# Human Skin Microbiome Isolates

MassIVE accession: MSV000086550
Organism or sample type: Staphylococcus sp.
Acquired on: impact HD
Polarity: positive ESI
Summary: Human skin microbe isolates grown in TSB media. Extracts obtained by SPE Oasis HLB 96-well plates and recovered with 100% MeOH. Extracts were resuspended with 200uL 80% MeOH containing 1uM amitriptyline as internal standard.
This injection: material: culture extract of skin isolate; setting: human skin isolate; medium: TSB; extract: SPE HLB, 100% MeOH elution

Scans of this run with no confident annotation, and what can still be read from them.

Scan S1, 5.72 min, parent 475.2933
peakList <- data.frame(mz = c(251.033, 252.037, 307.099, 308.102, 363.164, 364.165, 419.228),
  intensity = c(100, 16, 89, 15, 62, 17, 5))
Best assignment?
Best ion formula, uncertain: C26H35N8O+. Another ion of the same compound would help confirm this. Much of the strong signal is not assigned to this ion.

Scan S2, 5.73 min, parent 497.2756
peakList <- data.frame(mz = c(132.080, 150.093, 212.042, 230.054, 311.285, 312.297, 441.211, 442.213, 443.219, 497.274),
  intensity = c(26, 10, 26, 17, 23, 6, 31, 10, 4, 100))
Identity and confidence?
Best ion formula, uncertain: C27H37N4O5+. A better scan would help confirm this.

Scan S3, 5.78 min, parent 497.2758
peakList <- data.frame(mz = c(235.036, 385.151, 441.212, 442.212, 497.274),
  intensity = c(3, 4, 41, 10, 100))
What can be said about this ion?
Best ion formula, uncertain: C27H37N4O5+. A better scan would help confirm this.

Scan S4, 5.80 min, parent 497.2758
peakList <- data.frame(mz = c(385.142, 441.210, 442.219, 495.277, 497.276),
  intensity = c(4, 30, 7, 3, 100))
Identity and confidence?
Best ion formula, uncertain: C26H34N8NaO+. A better scan would help confirm this.

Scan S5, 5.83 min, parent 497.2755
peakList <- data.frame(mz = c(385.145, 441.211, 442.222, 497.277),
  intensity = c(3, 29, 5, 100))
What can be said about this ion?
Best ion formula, uncertain: C27H37N4O5+. A better scan would help confirm this.

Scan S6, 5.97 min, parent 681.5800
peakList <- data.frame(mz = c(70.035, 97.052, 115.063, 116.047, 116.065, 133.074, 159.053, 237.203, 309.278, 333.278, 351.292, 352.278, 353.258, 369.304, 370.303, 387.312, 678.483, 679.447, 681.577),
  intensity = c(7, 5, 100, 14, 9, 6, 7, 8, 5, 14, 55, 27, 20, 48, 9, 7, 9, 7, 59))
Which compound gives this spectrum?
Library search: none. Tentative formulas, best first: C40H77N2O6+ (score 0.13, explains 68%).

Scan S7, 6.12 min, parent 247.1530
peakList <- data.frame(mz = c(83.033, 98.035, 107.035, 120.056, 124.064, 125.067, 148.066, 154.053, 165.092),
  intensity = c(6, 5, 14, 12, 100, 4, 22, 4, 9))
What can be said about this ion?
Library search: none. Formula: undetermined. Fragments with one fitting formula: 98.035 C3H4N3O+.

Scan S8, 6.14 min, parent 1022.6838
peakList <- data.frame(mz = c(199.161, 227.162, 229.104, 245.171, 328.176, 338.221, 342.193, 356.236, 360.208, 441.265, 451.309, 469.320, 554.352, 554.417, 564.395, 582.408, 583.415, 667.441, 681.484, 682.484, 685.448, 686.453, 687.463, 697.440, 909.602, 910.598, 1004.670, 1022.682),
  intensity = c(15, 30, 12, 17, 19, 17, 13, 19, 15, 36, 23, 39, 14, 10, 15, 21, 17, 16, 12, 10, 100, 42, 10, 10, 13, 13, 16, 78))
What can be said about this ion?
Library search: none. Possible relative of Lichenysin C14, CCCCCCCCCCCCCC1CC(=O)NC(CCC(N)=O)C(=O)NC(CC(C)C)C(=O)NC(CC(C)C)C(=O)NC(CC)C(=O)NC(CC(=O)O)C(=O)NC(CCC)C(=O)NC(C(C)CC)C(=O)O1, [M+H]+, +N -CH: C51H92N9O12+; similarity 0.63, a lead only. Formula: undetermined. Precursor loses H2O to 1004.670.

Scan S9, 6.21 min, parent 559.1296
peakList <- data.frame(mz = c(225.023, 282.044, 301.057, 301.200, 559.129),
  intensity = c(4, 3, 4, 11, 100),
  assignment = c(NA, NA, "C11H11ClN6NaO+", NA, "C26H25ClN6NaO3S+ (precursor)"))
What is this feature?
Best ion formula, uncertain: C26H25ClN6NaO3S+. A better scan would help confirm this.
Structure candidates for C26H25ClN6O3S [M+Na]+, most likely first: N#CCCN(C1CCCC1)S(=O)(=O)c1ccc(Nc2ncc3c(n2)-c2ccc(Cl)cc2NC(=O)C3)cc1, p=0.08; [C-]#[N+]CCN(C1CCCC1)S(=O)(=O)c1ccc(Nc2ncc3c(n2)-c2ccc(Cl)cc2NC(=O)C3)cc1, p=0.03; other, p=0.89

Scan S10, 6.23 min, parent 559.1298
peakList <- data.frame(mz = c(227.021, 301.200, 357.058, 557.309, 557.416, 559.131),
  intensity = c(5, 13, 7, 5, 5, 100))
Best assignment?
Best ion formula, uncertain: C26H25ClN6NaO3S+. A better scan would help confirm this.

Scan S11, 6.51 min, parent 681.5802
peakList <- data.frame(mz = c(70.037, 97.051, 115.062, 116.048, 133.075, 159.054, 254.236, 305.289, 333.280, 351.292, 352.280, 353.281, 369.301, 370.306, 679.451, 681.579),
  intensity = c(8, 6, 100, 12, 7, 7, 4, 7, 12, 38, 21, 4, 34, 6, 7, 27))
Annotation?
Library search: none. Formula: undetermined. Fragments with one fitting formula: 133.075 C8H9N2+, 97.051 C3H5N4+.

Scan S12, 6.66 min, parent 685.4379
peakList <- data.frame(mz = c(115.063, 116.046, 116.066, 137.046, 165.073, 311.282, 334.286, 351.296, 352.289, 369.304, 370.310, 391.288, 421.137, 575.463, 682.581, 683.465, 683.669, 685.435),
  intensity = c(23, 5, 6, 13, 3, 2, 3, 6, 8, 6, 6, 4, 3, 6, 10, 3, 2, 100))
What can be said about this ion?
Best ion formula, uncertain: C42H63NaO4P+. A better scan would help confirm this.

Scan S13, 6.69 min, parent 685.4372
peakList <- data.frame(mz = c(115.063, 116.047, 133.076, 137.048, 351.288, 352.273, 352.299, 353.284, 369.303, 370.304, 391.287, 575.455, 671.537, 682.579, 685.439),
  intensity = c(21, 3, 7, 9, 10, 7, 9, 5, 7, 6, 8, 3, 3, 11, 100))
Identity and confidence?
Best ion formula, uncertain: C42H63NaO4P+. A better scan would help confirm this.

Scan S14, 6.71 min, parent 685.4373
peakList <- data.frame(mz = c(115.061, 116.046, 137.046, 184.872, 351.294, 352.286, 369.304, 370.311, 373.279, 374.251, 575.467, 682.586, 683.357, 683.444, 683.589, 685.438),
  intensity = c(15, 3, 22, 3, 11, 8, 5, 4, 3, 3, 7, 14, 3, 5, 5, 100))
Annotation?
Best ion formula, uncertain: C42H63NaO4P+. A better scan would help confirm this.

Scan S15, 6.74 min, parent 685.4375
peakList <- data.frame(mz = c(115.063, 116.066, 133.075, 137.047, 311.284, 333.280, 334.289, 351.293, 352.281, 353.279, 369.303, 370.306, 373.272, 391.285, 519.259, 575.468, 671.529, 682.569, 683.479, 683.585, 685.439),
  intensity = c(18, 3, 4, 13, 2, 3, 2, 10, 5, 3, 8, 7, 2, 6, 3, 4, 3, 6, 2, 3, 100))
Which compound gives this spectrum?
Best ion formula, uncertain: C42H63NaO4P+. A better scan would help confirm this.

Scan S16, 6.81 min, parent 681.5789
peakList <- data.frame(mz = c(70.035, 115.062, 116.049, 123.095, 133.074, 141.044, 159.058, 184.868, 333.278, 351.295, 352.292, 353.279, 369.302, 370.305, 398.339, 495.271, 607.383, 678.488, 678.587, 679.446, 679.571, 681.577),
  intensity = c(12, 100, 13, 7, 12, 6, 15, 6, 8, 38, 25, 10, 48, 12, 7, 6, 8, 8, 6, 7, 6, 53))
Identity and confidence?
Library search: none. Formula: undetermined. Fragments with one fitting formula: 141.044 C9H5N2+, 116.049 C8H6N+.

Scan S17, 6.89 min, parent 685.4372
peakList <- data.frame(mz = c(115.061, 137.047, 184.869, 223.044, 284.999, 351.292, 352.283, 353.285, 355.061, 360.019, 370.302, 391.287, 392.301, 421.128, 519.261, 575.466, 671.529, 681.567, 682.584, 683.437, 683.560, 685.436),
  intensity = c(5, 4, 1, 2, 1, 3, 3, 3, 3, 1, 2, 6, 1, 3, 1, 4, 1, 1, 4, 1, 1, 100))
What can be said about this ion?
Best ion formula, uncertain: C42H63NaO4P+. Another ion of the same compound would help confirm this.

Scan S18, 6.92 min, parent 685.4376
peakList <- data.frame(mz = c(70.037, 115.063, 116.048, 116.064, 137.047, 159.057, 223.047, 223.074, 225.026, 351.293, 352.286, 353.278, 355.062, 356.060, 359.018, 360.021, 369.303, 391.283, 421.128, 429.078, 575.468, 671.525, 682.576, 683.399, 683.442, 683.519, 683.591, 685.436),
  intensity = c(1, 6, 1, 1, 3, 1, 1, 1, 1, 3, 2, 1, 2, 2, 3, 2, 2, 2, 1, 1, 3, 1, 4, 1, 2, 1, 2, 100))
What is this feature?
Best ion formula, uncertain: C42H63NaO4P+. Another ion of the same compound would help confirm this.

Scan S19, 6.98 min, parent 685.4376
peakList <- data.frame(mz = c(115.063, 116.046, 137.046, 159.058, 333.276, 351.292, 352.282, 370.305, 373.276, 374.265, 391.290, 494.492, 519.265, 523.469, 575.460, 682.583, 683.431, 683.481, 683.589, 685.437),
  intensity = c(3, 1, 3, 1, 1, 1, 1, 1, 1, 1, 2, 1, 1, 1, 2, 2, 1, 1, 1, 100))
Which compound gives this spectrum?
The ion is C42H63NaO4P+. Another ion of the same compound would help confirm this.
